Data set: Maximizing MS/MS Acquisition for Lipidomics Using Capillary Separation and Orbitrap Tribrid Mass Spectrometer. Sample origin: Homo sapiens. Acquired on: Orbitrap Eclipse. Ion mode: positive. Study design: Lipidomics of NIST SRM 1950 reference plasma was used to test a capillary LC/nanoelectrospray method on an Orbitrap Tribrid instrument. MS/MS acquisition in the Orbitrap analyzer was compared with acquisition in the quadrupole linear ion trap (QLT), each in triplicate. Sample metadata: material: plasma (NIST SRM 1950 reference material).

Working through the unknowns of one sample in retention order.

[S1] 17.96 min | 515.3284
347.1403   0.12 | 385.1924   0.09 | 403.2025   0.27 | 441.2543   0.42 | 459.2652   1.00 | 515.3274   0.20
Best ion formula, uncertain: C31H48O4P+. Estimated probability 0.57.
Peak assignments: 347.1403 C19H24O4P+ | 385.1924 C23H30O3P+ | 403.2025 C23H32O4P+ | 441.2543 C27H38O3P+ (C4H10O lost) | 459.2652 C27H40O4P+ (C4H8 lost) | 515.3274 C31H48O4P+ precursor

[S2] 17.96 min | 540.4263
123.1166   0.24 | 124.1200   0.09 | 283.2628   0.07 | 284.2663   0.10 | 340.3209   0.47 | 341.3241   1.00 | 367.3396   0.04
C31H58NO6+; most likely C31H57NO6 as [M+H]+. No structure assigned.

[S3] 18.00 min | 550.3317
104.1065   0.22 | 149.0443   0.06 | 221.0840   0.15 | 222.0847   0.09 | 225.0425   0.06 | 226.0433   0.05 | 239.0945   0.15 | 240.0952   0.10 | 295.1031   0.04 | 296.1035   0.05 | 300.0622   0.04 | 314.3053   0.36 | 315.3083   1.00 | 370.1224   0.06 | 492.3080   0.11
Low-mass fragments fit 149.0443 C5H9O5+, 104.1065 C5H14NO+. No formula scored well. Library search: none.

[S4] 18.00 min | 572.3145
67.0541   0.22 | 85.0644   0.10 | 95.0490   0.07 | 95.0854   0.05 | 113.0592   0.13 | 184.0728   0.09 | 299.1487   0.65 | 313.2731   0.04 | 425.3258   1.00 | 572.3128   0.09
Low-mass fragments fit 113.0592 C6H9O2+, 95.0490 C6H7O+, 85.0644 C5H9O+, 67.0541 C5H7+. Candidate ion formulas, none certain: C32H47NO6P+, score 0.21. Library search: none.

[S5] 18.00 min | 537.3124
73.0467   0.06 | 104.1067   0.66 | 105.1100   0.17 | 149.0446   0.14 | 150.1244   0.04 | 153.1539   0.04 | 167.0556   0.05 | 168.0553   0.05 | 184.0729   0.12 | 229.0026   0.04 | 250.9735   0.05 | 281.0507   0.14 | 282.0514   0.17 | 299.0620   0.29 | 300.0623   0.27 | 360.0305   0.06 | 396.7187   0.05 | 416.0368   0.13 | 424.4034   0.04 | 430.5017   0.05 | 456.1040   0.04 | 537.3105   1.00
Low-mass fragments fit 168.0553 C10H6N3+, 167.0556 C6H7N4O2+, 104.1067 C5H14NO+. No formula scored well. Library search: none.

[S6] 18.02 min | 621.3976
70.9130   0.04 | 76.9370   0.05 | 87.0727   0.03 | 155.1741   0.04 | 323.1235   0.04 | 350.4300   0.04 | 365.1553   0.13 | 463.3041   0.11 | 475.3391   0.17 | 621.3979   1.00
Best ion formula, uncertain: C33H58NaO9+. Estimated probability 0.53.
Chance of each structure for C33H58O9 [M+Na]+: Borealoside C, COC1C(O)COC(OC(CCC(C)C2CC(O)C3C2(C)CCC2C4(C)CCC(O)CC4C(O)CC23O)C(C)C)C1O: 0.11 | none of these: 0.89
Peak assignments: 365.1553 C17H26NaO7+ | 463.3041 C27H43O6+ | 475.3391 C27H48NaO5+ | 621.3979 C33H58NaO9+ precursor

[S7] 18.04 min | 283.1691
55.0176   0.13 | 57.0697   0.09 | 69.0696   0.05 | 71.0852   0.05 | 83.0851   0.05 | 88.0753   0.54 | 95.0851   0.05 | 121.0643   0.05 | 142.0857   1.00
Best ion formula, uncertain: C19H23O2+. May be an in-source fragment. Some main peaks are unassigned, so the spectrum may be mixed.

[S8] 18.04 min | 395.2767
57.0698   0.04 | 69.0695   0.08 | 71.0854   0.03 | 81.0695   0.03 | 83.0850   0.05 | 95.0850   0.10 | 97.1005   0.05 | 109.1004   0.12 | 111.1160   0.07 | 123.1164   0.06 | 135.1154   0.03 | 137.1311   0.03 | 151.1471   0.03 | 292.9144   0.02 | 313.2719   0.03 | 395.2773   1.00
Low-mass fragments fit 151.1471 C11H19+, 123.1164 C9H15+, 111.1160 C8H15+, 109.1004 C8H13+, 97.1005 C7H13+, 95.0850 C7H11+, 83.0850 C6H11+, 81.0695 C6H9+, 71.0854 C5H11+, 69.0695 C5H9+, 57.0698 C4H9+. Candidate ion formulas, none certain: C21H40NaO5+, score 0.19; C27H39S+, score 0.13. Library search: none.

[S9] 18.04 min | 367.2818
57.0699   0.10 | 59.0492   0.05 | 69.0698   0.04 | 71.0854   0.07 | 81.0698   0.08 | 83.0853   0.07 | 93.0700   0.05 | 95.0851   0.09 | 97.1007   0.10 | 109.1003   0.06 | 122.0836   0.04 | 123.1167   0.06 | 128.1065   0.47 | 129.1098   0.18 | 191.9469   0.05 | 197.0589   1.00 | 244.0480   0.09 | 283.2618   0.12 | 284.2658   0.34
Low-mass fragments fit 128.1065 C7H14NO+, 123.1167 C9H15+, 109.1003 C8H13+, 97.1007 C7H13+, 95.0851 C7H11+, 83.0853 C6H11+, 81.0698 C6H9+, 71.0854 C5H11+, 59.0492 C3H7O+, 57.0699 C4H9+. No formula scored well. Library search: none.

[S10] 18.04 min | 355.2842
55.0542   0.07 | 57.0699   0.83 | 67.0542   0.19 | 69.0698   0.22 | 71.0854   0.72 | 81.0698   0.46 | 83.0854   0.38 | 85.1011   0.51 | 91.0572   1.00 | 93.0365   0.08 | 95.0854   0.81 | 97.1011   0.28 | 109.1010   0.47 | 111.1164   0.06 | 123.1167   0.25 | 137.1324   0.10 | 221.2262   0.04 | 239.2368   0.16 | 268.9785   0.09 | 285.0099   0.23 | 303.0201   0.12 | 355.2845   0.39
C21H39O4+; most likely C21H38O4 as [M+H]+. No structure assigned. Estimated probability 0.91.
Peak assignments: 55.0542 C4H7+ | 57.0699 C4H9+ | 67.0542 C5H7+ | 69.0698 C5H9+ | 71.0854 C5H11+ | 81.0698 C6H9+ | 83.0854 C6H11+ | 85.1011 C6H13+ | 95.0854 C7H11+ | 97.1011 C7H13+ | 109.1010 C8H13+ | 111.1164 C8H15+ | 123.1167 C9H15+ | 137.1324 C10H17+ | 221.2262 C16H29+ | 239.2368 C16H31O+ | 355.2845 C21H39O4+ precursor

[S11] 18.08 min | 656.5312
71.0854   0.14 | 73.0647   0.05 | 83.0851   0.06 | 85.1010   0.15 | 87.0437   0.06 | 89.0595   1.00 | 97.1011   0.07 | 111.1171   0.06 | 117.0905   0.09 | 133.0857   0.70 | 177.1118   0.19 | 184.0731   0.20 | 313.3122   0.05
[M+NH4]+ of C34H70O10; a weak lead is CCCCCCCCCCCCCCCCOCCOCCOCCOCCOCCOCCOCCOCCOCCO or something close to it. Likely class: Organooxygen compounds. Estimated probability 0.68.
Chance of each structure for C34H70O10 [M+NH4]+: CCCCCCCCCCCCCCCCOCCOCCOCCOCCOCCOCCOCCOCCOCCO: 0.68 | none of these: 0.32
Peak assignments: 71.0854 C5H11+ | 73.0647 C4H9O+ | 83.0851 C6H11+ | 85.1010 C6H13+ | 87.0437 C4H7O2+ | 97.1011 C7H13+ | 111.1171 C8H15+ | 117.0905 C6H13O2+ | 184.0731 C9H12O4+•

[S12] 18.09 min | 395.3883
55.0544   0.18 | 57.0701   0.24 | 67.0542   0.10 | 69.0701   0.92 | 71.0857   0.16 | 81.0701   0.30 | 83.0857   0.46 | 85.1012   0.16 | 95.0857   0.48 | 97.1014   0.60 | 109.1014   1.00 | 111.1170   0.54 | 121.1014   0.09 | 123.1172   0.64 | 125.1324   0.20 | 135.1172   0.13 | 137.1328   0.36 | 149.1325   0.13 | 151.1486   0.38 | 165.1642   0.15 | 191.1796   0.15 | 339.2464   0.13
C26H51O2+; most likely C26H50O2 as [M+H]+. No structure assigned. Estimated probability 0.80.
Peak assignments: 55.0544 C4H7+ | 57.0701 C4H9+ | 67.0542 C5H7+ | 69.0701 C5H9+ | 71.0857 C5H11+ | 81.0701 C6H9+ | 83.0857 C6H11+ | 85.1012 C6H13+ | 95.0857 C7H11+ | 97.1014 C7H13+ | 109.1014 C8H13+ | 111.1170 C8H15+ | 121.1014 C9H13+ | 123.1172 C9H15+ | 125.1324 C9H17+ | 135.1172 C10H15+ | 137.1328 C10H17+ | 149.1325 C11H17+ | 151.1486 C11H19+ | 165.1642 C12H21+ | 191.1796 C14H23+

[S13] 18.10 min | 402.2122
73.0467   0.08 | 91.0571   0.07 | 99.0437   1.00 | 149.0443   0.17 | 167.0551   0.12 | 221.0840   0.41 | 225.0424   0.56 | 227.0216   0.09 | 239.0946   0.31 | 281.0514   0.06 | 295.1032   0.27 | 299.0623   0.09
Likely siloxane background ion. Estimated probability 0.95.

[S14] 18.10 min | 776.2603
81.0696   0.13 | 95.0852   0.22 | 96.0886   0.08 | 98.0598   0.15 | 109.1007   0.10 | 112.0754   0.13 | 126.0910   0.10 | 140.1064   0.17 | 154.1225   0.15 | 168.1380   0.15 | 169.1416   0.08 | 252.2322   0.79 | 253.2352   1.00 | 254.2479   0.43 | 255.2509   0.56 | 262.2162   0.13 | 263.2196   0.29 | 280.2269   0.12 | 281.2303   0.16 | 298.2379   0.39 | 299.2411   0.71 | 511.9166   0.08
Low-mass fragments fit 168.1380 C10H18NO+, 154.1225 C9H16NO+, 140.1064 C8H14NO+, 126.0910 C7H12NO+, 112.0754 C6H10NO+, 109.1007 C8H13+, 98.0598 C5H8NO+, 95.0852 C7H11+, 81.0696 C6H9+. No formula scored well. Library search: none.

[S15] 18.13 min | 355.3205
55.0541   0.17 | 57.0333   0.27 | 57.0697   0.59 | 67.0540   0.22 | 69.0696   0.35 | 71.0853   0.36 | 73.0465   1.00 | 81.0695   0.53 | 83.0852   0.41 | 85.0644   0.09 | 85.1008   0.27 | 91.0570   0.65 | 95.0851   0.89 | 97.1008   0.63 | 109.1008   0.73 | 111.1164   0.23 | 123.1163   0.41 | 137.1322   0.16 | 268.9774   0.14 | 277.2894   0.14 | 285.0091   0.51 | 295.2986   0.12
Mass differences fit C2H4O2 to 295.2986. Low-mass fragments fit 137.1322 C10H17+, 123.1163 C9H15+, 111.1164 C8H15+, 109.1008 C8H13+, 97.1008 C7H13+, 95.0851 C7H11+, 85.1008 C6H13+, 85.0644 C5H9O+, 83.0852 C6H11+, 81.0695 C6H9+, 71.0853 C5H11+, 69.0696 C5H9+, 67.0540 C5H7+, 57.0697 C4H9+, 57.0333 C3H5O+, 55.0541 C4H7+. No formula scored well. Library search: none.
